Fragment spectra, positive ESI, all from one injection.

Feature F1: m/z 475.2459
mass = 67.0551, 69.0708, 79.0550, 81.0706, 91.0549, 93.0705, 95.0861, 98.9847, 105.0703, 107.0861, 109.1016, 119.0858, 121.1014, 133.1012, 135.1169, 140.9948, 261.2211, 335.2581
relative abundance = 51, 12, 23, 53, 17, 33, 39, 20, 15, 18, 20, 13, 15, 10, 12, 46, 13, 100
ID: Low-mass fragments fit 135.1169 C10H15+, 133.1012 C10H13+, 121.1014 C9H13+, 119.0858 C9H11+, 109.1016 C8H13+, 107.0861 C8H11+, 105.0703 C8H9+, 95.0861 C7H11+, 93.0705 C7H9+, 91.0549 C7H7+. Often a marker: 91.0549 (benzyl or tropylium); isomers are possible. No formula scored well. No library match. Collision energy 27.5.

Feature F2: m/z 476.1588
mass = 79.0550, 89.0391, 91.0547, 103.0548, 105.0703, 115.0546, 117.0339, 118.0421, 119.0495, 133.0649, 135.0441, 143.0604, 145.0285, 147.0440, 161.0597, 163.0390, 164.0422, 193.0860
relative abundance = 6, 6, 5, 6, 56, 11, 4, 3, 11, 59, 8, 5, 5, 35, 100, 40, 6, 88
ann = C6H7+, C7H5+, C7H7+, C8H7+, C8H9+, C9H7+, C8H5O+, -, C8H7O+, C9H9O+, C8H7O2+, -, C9H5O2+, C9H7O2+, C10H9O2+, C9H7O3+, -, C11H13O3+
ID: Tentative composition C20H30NO10S+. Confidence 0.51. Collision energy 27.5.

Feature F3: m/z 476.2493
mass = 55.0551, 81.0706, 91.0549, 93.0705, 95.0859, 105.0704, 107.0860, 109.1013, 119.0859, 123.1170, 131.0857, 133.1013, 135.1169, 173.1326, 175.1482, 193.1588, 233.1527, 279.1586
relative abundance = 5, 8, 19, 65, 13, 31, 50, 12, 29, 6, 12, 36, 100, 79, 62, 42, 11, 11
ann = C4H7+, C6H9+, C7H7+, C7H9+, C7H11+, C8H9+, C8H11+, C8H13+, C9H11+, C9H15+, C10H11+, C10H13+, C10H15+, C13H17+, C13H19+, C13H21O+, -, C16H23O4+ loss of C6H15NO6
ID: Tentative composition C22H38NO10+. Confidence 0.82. Collision energy 27.5.

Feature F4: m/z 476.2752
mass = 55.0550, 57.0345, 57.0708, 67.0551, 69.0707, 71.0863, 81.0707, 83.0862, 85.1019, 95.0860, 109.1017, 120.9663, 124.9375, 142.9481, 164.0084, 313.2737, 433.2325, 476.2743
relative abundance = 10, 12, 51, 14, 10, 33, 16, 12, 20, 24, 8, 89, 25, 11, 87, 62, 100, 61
ann = C4H7+, C3H5O+, C4H9+, C5H7+, C5H9+, C5H11+, C6H9+, C6H11+, C6H13+, C7H11+, C8H13+, -, -, -, C2H8NNaO4P+, C19H37O3+ loss of C2H7NNaO4P, C19H39NaO7P+ loss of C2H5N, precursor
ID: Ion C21H44NNaO7P+, likely [M+Na]+ of C21H44NO7P; structure open. Class: Glycerophospholipids. Confidence 0.97. Collision energy 27.5.

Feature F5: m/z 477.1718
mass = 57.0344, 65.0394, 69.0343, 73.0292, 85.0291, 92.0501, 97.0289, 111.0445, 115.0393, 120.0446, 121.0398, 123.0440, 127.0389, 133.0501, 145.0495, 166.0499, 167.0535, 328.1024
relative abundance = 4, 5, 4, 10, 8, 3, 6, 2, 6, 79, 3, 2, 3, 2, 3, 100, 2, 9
ann = C3H5O+, C5H5+, C4H5O+, C3H5O2+, C4H5O2+, -, C5H5O2+, -, C5H7O3+, C7H6NO+, -, -, -, -, -, C8H8NO3+, -, C14H18NO8+ loss of C5H11NO4
ID: Tentative composition C19H29N2O12+. Confidence 0.90. Collision energy 27.5.

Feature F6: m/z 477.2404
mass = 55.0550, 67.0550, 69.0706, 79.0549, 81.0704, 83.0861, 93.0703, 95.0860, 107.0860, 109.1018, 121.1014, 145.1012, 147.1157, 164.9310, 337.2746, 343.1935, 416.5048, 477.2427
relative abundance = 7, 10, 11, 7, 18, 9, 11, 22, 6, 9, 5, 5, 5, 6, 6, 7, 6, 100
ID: Low-mass fragments fit 145.1012 C11H13+, 121.1014 C9H13+, 109.1018 C8H13+, 107.0860 C8H11+, 95.0860 C7H11+, 93.0703 C7H9+, 83.0861 C6H11+, 81.0704 C6H9+, 79.0549 C6H7+. No formula scored well. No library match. Collision energy 27.5.

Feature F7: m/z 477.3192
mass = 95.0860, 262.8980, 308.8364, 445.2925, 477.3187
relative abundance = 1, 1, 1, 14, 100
ann = C7H11+, -, -, C25H42NaO5+ loss of CH4O, precursor
ID: Tentative composition C26H46NaO6+. Confidence 0.89. Collision energy 27.5.

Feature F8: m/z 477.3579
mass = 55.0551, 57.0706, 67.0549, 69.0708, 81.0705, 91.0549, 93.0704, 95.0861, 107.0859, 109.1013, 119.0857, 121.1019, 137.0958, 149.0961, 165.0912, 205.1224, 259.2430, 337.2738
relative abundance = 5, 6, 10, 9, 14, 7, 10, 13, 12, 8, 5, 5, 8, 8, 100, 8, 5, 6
ann = C4H7+, C4H9+, C5H7+, C5H9+, C6H9+, C7H7+, C7H9+, C7H11+, C8H11+, C8H13+, C9H11+, C9H13+, C9H13O+, C10H13O+, C10H13O2+, C13H17O2+, C19H31+, C21H37O3+ loss of C8H12O2
ID: Ion C29H49O5+, likely [M+H]+ of C29H48O5; structure open. Class: Prenol lipids. Confidence 0.89. Collision energy 27.5.

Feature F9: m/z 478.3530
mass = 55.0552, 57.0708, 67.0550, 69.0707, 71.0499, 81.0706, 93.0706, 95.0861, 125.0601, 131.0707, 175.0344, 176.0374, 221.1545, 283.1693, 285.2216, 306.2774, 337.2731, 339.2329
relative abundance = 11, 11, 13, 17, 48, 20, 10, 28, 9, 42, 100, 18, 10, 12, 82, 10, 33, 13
ann = C4H7+, C4H9+, C5H7+, C5H9+, C4H7O+, C6H9+, C7H9+, C7H11+, C7H9O2+, C6H11O3+, -, -, C14H21O2+, -, C20H29O+ loss of C8H19NO4, -, -, -
ID: Tentative composition C28H48NO5+. Confidence 0.78. Collision energy 27.5.

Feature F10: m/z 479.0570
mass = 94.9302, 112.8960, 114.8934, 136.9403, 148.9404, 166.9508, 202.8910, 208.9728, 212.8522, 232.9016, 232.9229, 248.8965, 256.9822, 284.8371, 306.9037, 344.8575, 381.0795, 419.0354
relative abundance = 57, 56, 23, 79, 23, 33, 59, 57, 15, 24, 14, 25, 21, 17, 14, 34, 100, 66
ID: Reads as inorganic or metal-containing ion. Confidence 0.65. Collision energy 27.5.

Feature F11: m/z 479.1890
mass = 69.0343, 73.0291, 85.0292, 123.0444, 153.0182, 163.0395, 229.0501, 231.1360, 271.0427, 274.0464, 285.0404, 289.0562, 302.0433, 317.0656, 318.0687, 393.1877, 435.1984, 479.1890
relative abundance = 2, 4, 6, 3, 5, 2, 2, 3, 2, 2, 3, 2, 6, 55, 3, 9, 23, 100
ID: Ion C22H32NaO10+, likely [M+Na]+ of C22H32O10; structure open. Collision energy 27.5.

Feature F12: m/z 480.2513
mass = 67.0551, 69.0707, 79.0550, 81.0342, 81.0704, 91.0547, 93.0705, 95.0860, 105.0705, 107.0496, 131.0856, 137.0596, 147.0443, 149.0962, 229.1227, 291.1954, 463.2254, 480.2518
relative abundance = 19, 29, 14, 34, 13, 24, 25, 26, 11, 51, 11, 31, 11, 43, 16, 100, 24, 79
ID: Neutral losses: NH3 to 463.2254. Low-mass fragments fit 149.0962 C10H13O+, 131.0856 C10H11+, 107.0496 C7H7O+, 105.0705 C8H9+, 95.0860 C7H11+, 93.0705 C7H9+, 91.0547 C7H7+, 81.0704 C6H9+. Often a marker: 91.0547 (benzyl or tropylium); isomers are possible. Candidate ion formulas, none certain: C25H39NO6P+, score 0.21. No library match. Collision energy 27.5.

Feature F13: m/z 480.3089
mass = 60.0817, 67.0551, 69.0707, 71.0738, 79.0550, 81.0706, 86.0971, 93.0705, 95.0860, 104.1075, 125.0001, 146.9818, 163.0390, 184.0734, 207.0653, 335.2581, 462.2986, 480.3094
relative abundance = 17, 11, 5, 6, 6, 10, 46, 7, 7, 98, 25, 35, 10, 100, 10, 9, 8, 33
ann = C3H10N+, C5H7+, C5H9+, -, C6H7+, C6H9+, C5H12N+, C7H9+, C7H11+, C5H14NO+, C2H6O4P+, -, C9H7O3+, C5H15NO4P+, C11H11O4+, C21H35O3+ loss of C2H12NO4P, C23H45NO6P+ loss of H2O, precursor
ID: Tentatively the lipid LPC 15:1 (C23H46NO7P, [M+H]+). Confidence 0.54. Collision energy 27.5.

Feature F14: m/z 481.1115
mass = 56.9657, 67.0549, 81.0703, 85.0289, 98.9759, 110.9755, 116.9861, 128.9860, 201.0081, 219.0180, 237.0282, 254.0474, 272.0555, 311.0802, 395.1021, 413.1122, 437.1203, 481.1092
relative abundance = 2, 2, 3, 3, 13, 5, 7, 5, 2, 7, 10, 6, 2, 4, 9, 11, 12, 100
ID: Low-mass fragments fit 85.0289 C4H5O2+, 81.0703 C6H9+. No formula scored well. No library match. Collision energy 27.5.

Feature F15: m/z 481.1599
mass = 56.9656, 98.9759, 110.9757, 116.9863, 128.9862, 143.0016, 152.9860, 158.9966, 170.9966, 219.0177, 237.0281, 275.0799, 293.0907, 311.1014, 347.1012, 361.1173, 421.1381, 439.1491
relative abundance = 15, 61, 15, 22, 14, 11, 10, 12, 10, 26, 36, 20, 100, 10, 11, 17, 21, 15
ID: Neutral losses: C2H2O to 439.1491, C2H4O2 to 421.1381. No formula scored well. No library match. Collision energy 27.5.

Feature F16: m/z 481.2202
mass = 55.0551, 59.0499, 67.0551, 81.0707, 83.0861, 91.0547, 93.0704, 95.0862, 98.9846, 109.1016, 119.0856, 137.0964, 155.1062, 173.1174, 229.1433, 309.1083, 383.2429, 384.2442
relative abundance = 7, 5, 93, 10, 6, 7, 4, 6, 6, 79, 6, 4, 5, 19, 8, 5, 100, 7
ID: Neutral losses: H3PO4 to 383.2429. Low-mass fragments fit 173.1174 C9H17O3+, 119.0856 C9H11+, 109.1016 C8H13+, 95.0862 C7H11+, 91.0547 C7H7+, 83.0861 C6H11+. No formula scored well. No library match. Collision energy 27.5.

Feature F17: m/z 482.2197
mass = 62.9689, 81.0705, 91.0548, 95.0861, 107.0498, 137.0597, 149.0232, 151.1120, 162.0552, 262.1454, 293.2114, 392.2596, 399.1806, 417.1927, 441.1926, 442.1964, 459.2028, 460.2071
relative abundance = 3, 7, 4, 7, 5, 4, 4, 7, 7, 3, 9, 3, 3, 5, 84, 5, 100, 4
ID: Low-mass fragments fit 151.1120 C10H15O+, 95.0861 C7H11+. No formula scored well. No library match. Collision energy 27.5.

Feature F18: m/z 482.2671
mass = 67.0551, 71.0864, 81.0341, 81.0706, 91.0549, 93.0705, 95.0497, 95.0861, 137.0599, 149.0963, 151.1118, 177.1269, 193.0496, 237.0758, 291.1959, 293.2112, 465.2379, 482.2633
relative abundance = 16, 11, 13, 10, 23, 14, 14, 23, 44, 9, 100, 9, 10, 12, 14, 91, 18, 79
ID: Low-mass fragments fit 151.1118 C10H15O+, 149.0963 C10H13O+, 137.0599 C8H9O2+, 95.0861 C7H11+, 95.0497 C6H7O+, 93.0705 C7H9+, 81.0341 C5H5O+. Candidate ion formulas, none certain: C24H40N3O5S+, score 0.24. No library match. Collision energy 27.5.

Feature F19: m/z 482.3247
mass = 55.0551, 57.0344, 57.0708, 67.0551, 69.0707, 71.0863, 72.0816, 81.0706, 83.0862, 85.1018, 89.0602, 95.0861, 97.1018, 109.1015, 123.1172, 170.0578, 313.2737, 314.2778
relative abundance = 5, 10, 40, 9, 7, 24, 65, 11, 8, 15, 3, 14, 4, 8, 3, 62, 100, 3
ann = C4H7+, C3H5O+, C4H9+, C5H7+, C5H9+, C5H11+, C4H10N+, C6H9+, C6H11+, C6H13+, -, C7H11+, -, C8H13+, -, C4H13NO4P+, C19H37O3+ loss of C4H12NO4P, -
ID: Tentatively CCCCCCCCCCCCCC(=O)OC(COCCCC)COP(=O)(O)OCCN or a related isomer (C23H48NO7P, [M+H]+). Class: Glycerophospholipids. Confidence 0.52. Collision energy 27.5.

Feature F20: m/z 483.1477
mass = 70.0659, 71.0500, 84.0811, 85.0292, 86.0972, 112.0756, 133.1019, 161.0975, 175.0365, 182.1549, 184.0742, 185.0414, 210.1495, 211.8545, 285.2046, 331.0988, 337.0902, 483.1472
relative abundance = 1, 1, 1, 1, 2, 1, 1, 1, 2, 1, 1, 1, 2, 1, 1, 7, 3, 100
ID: Neutral losses: C6H10O4 to 337.0902. Low-mass fragments fit 133.1019 C10H13+, 112.0756 C6H10NO+, 84.0811 C5H10N+. No formula scored well. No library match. Collision energy 27.5.

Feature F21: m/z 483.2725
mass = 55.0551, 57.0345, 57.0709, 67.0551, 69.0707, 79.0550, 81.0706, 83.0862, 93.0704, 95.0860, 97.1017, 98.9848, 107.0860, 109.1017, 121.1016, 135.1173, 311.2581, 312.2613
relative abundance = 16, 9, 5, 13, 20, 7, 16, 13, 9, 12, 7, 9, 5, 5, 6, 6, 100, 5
ann = C4H7+, C3H5O+, C4H9+, C5H7+, C5H9+, C6H7+, C6H9+, C6H11+, C7H9+, C7H11+, C7H13+, H4O4P+, C8H11+, C8H13+, C9H13+, C10H15+, C19H35O3+ loss of C3H9O6P, -
ID: Ion C22H44O9P+, likely [M+H]+ of C22H43O9P; structure open. Class: Glycerophospholipids. Confidence 0.96. Collision energy 27.5.

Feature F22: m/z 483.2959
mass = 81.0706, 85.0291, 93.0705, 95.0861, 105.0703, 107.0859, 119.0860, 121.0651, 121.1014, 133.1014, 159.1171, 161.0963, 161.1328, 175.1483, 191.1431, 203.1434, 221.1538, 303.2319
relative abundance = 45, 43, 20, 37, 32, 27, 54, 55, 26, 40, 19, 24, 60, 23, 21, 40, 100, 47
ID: Neutral losses: C6H12O6 to 303.2319. Candidate ion formulas, none certain: C26H43O8+, score 0.60. Under C26H43O8+: main product ions: 303.2319 C20H31O2+, 221.1538 C14H21O2+, 203.1434 C14H19O+, 191.1431 C13H19O+, 175.1483 C13H19+, 161.1328 C12H17+, 161.0963 C11H13O+, 159.1171 C12H15+, 133.1014 C10H13+, 121.1014 C9H13+, 121.0651 C8H9O+, 119.0860 C9H11+, 107.0859 C8H11+, 105.0703 C8H9+, 95.0861 C7H11+, 93.0705 C7H9+, 85.0291 C4H5O2+, 81.0706 C6H9+. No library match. Collision energy 27.5.

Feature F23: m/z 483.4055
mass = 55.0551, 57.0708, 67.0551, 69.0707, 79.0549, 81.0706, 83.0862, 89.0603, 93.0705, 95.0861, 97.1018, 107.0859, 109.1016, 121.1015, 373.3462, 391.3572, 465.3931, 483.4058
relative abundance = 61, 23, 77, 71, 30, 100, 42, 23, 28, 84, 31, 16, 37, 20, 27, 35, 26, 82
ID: Low-mass fragments fit 121.1015 C9H13+, 109.1016 C8H13+, 107.0859 C8H11+, 97.1018 C7H13+, 95.0861 C7H11+, 93.0705 C7H9+, 89.0603 C4H9O2+. Often a marker: 89.0603 (polyethylene glycol unit); isomers are possible. No formula scored well. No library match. Collision energy 27.5.

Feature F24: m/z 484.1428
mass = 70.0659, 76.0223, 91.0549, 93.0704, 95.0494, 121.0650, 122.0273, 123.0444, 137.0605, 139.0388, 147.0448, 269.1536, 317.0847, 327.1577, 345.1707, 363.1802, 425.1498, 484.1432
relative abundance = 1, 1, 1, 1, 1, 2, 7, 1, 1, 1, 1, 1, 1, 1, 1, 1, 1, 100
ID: Low-mass fragments fit 139.0388 C7H7O3+, 123.0444 C7H7O2+, 121.0650 C8H9O+, 95.0494 C6H7O+, 93.0704 C7H9+. No formula scored well. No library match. Collision energy 27.5.

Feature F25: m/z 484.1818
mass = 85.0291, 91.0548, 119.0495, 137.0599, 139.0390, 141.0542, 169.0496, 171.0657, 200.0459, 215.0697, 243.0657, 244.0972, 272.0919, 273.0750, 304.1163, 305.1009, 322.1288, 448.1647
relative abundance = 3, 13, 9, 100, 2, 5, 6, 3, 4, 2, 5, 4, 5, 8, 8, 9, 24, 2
ann = -, C7H7+, C8H7O+, C8H9O2+, -, C7H9O3+, C8H9O4+, -, -, -, C14H11O4+, C14H14NO3+, C15H14NO4+, -, -, -, C16H20NO6+ loss of C6H10O5, -
ID: Ion C22H30NO11+, likely [M+H]+ of C22H29NO11; structure open. Confidence 0.88. Collision energy 27.5.

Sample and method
Organism listed for the study: Sagittaria trifolia
Mass spectrometer: Q Exactive
Title: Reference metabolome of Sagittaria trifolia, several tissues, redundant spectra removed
